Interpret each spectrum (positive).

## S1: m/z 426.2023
95.0855|0.08 [C7H11+],105.0699|0.09 [C8H9+],107.0854|0.12 [C8H11+],109.0652|0.09 [C7H9O+],119.0855|0.08 [C9H11+],121.0649|0.08 [C8H9O+],121.1010|0.09,123.0806|0.10 [C8H11O+],133.1009|0.08,135.0801|0.15,147.0804|0.12 [C10H11O+],157.1015|0.08 [C12H13+],161.0959|0.17 [C11H13O+],165.0912|0.09 [C10H13O2+],173.0960|0.36 [C12H13O+],234.1126|0.49 [C13H16NO3+],257.1546|0.09,267.1389|0.08 [C18H19O2+],285.1490|0.11 [C18H21O3+],299.1642|0.09 [C19H23O3+],303.1596|0.09 [C18H23O4+],317.1754|0.08 [C19H25O4+],327.1600|0.14 [C20H23O4+ loss of C3H5N3O],331.1543|0.13 [C19H23O5+ loss of C4H5N3],345.1706|0.23 [C20H25O5+ loss of C3H3N3],363.1812|0.20,373.1624|0.22 [C19H23N3O5+•],373.2042|0.10,377.1604|0.10,390.2817|0.12,391.1371|0.08,391.1752|0.46,408.2903|0.23,409.1439|0.07,409.1898|0.20,426.2034|1.00 [precursor]
Which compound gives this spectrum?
Composition C23H28N3O5+; not identified further. This scan alone may not settle the call. Estimated probability 0.95. Eluted at 407 s.

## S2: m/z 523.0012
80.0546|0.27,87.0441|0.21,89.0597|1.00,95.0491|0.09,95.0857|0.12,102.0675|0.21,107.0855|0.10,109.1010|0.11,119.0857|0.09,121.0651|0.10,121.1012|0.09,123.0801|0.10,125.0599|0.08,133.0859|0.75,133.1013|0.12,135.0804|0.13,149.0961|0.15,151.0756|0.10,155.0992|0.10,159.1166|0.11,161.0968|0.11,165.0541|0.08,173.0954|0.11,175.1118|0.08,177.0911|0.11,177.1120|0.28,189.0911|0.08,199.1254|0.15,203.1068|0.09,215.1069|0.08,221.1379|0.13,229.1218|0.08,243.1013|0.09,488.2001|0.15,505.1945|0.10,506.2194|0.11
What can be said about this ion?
By mass alone: 159.1166 C12H15+, 151.0756 C9H11O2+, 149.0961 C10H13O+, 125.0599 C7H9O2+, 123.0801 C8H11O+, 121.0651 C8H9O+, 119.0857 C9H11+, 109.1010 C8H13+, 107.0855 C8H11+, 95.0857 C7H11+, 95.0491 C6H7O+, 89.0597 C4H9O2+, 87.0441 C4H7O2+. Often a marker: 89.0597 (polyethylene glycol unit); isomers are possible. Formula: undetermined. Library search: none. Eluted at 378 s.

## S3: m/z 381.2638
81.0700|0.12 [C6H9+],83.0492|0.12 [C5H7O+],85.0649|0.12 [C5H9O+],93.0699|0.14 [C7H9+],95.0489|0.10 [C6H7O+],95.0854|0.13 [C7H11+],99.0440|0.11 [C5H7O2+],107.0855|0.19 [C8H11+],109.0648|0.13 [C7H9O+],109.1012|0.16 [C8H13+],111.0805|0.11 [C7H11O+],119.0852|0.13 [C9H11+],121.0648|0.12 [C8H9O+],121.1007|0.13,123.0804|0.20 [C8H11O+],133.1009|0.13,135.0804|0.12,137.0960|0.13 [C9H13O+],145.1010|0.11 [C11H13+],147.1167|0.11 [C11H15+],149.0960|0.13 [C10H13O+],151.0757|0.10 [C9H11O2+],159.1169|0.12 [C12H15+],161.0961|0.11 [C11H13O+],165.0910|0.10 [C10H13O2+],173.0961|0.11 [C12H13O+],189.1274|0.11 [C13H17O+],299.1640|0.09,317.1741|0.14,328.1624|0.11,345.1672|0.09,346.1721|0.21,363.1783|0.16,363.2540|0.12 [C22H35O4+ loss of H2O],364.1819|0.23,381.2637|1.00 [precursor]
Which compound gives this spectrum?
Composition C22H37O5+; not identified further. Estimated probability 0.96. Eluted at 448 s.

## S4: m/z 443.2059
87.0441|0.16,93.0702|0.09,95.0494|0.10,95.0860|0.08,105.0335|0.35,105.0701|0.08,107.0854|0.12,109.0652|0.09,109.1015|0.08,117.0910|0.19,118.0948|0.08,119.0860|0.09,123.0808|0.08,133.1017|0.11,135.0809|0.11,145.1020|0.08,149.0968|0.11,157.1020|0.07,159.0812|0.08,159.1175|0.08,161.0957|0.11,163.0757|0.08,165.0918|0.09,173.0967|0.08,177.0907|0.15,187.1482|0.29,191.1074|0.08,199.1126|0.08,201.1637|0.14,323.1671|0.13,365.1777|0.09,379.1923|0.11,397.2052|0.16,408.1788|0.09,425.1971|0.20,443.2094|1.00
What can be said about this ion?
Candidate ion formulas, none certain: C25H31O7+, score 0.86. If right, neutral C25H30O7, [M+H]+. If C25H31O7+: peaks explained: 425.1971 C25H29O6+, 201.1637 C15H21+, 199.1126 C14H15O+, 191.1074 C12H15O2+, 187.1482 C14H19+, 177.0907 C11H13O2+, 173.0967 C12H13O+, 165.0918 C10H13O2+, 163.0757 C10H11O2+, 161.0957 C11H13O+, 159.1175 C12H15+, 159.0812 C11H11O+, 157.1020 C12H13+, 149.0968 C10H13O+, 145.1020 C11H13+, 123.0808 C8H11O+, 119.0860 C9H11+, 117.0910 C6H13O2+, 109.1015 C8H13+, 109.0652 C7H9O+, 107.0854 C8H11+, 105.0701 C8H9+, 105.0335 C7H5O+, 95.0860 C7H11+, 95.0494 C6H7O+, 93.0702 C7H9+, 87.0441 C4H7O2+. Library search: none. Eluted at 429 s.

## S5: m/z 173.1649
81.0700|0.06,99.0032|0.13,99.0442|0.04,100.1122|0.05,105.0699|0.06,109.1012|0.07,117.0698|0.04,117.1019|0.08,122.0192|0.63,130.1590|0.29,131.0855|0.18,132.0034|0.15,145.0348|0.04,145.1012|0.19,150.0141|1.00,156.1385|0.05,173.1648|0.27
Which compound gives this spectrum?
C9H21N2O+; most likely C9H20N2O as [M+H]+. No structure assigned. Much of the strong signal is not assigned to this ion. Eluted at 435 s.

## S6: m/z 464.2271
95.0854|0.18 [C7H11+],105.0699|0.17 [C8H9+],107.0855|0.18 [C8H11+],109.0649|0.23 [C7H9O+],119.0855|0.17 [C9H11+],121.0648|0.16 [C8H9O+],123.0804|0.18 [C8H11O+],131.0853|0.16 [C10H11+],135.0804|0.20,145.1015|0.16 [C11H13+],147.0804|0.16 [C10H11O+],149.0961|0.20 [C10H13O+],161.0962|0.19 [C11H13O+],173.0960|0.18 [C12H13O+],177.0906|0.16 [C11H13O2+],187.1106|0.16,213.0912|0.18 [C14H13O2+],295.1692|0.15 [C20H23O2+],323.1646|0.20 [C21H23O3+],337.1430|0.16 [C21H21O4+],337.1798|0.22 [C22H25O3+],341.1752|0.19 [C21H25O4+],355.1541|0.18 [C21H23O5+],365.1740|0.31 [C23H25O4+ loss of CH9NO4],369.1702|0.20 [C22H25O5+ loss of C2H9NO3],383.1414|0.28,383.1877|0.45,393.1696|0.16 [C24H25O5+ loss of H9NO3],401.1494|0.26,401.2012|0.41,411.1805|0.58 [C24H27O6+ loss of 2 H2O + NH3],429.1452|0.25,429.1945|1.00,447.1552|0.31,447.2092|0.93,464.2328|0.20 [precursor]
Best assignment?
C24H34NO8+; most likely C24H30O8 as [M+NH4]+. No structure assigned. Estimated probability 0.77. Eluted at 385 s.

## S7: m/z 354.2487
81.0699|0.07 [C6H9+],87.0441|1.00 [C4H7O2+],95.0490|0.05 [C6H7O+],99.0439|0.05 [C5H7O2+],99.0803|0.07 [C6H11O+],101.0596|0.14 [C5H9O2+],107.0855|0.06 [C8H11+],109.0652|0.07 [C7H9O+],117.0909|0.95 [C6H13O2+],119.0853|0.05 [C9H11+],121.1011|0.05,135.0804|0.05,145.0859|0.05 [C7H13O3+],171.1161|0.10 [C13H15+],173.0959|0.05 [C12H13O+],173.1324|0.05 [C13H17+],175.1328|0.31 [C9H19O3+],187.1114|0.05 [C13H15O+],189.1278|0.05 [C13H17O+],231.1378|0.09,245.1543|0.08,255.1377|0.07,259.1327|0.06,259.1680|0.06,273.1487|0.14,277.1436|0.07,291.1588|0.17,301.1431|0.11,301.1799|0.09,309.2269|0.15 [C15H33O6+ loss of CH3NO],319.1536|0.34,319.1902|0.14,336.1253|0.05,337.1639|0.20,337.2002|0.05,337.2242|0.07
Best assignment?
C16H36NO7+; most likely C16H32O7 as [M+NH4]+. No structure assigned. Estimated probability 0.81. Eluted at 411 s.

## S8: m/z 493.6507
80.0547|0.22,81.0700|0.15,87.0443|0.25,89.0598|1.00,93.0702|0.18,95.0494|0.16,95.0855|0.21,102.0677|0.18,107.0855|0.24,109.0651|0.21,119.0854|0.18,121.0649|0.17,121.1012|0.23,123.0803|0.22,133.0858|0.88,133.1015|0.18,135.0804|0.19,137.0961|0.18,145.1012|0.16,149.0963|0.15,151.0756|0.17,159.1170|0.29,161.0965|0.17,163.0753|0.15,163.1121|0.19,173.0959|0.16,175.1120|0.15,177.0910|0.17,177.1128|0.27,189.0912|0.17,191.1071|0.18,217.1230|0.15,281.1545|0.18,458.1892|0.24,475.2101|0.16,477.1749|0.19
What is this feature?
By mass alone: 163.1121 C11H15O+, 159.1170 C12H15+, 151.0756 C9H11O2+, 149.0963 C10H13O+, 145.1012 C11H13+, 137.0961 C9H13O+, 123.0803 C8H11O+, 121.0649 C8H9O+, 119.0854 C9H11+, 109.0651 C7H9O+, 107.0855 C8H11+, 95.0855 C7H11+, 95.0494 C6H7O+, 93.0702 C7H9+, 89.0598 C4H9O2+, 87.0443 C4H7O2+, 81.0700 C6H9+. Often a marker: 89.0598 (polyethylene glycol unit); isomers are possible. Formula: undetermined. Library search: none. Eluted at 372 s.

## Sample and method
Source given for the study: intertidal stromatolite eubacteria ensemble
Acquired on: Q Exactive
Site: S4
Method: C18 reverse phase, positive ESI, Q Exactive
Material: pool water (dissolved organic matter)
Setting: stromatolite barrage pool
Data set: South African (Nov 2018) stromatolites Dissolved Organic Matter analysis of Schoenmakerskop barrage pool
